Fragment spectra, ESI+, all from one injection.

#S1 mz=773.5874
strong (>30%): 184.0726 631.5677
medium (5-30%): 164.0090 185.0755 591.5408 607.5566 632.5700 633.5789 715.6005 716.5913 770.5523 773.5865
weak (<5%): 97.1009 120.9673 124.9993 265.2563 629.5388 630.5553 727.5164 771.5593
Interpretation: Best ion formula, uncertain: C43H83NO8P+. Class: Glycerophospholipids. The selected precursor is its M+1 isotope peak. Estimated probability 0.89. Elutes at 9.9 min.

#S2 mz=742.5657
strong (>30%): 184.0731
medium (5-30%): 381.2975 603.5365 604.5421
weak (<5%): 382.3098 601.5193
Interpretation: Ranked ion formulas (unconfirmed): C42H82NO5P2+ 0.24. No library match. Elutes at 9.1 min.

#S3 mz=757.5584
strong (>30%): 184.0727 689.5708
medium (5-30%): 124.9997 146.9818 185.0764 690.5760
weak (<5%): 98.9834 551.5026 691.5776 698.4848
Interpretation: Best ion formula, uncertain: C42H79NO8P+. The selected precursor is its M+1 isotope peak. Estimated probability 0.51. Elutes at 11.0 min.

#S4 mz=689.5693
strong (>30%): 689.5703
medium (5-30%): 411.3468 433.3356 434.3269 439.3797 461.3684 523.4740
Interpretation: Ion formula C41H78NaO6+; adduct and structure open. This scan alone may not settle the call. Elutes at 8.9 min.

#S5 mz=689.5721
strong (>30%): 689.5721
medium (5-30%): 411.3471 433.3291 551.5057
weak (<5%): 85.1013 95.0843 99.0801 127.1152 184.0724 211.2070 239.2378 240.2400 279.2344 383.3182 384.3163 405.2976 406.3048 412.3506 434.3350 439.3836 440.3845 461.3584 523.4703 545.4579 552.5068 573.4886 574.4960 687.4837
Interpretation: Low-mass fragments fit 95.0843 C7H11+, 85.1013 C6H13+. No confident formula. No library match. Elutes at 10.2 min.

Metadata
Source given for the study: food metagenome
Acquired on: maXis
Study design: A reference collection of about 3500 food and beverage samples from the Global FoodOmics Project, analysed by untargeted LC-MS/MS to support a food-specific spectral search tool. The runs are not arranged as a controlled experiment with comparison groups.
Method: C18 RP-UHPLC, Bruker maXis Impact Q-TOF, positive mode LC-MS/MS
Extract: ethanol
Material: food and beverage
Data set: Global Foodomics dataset 3500
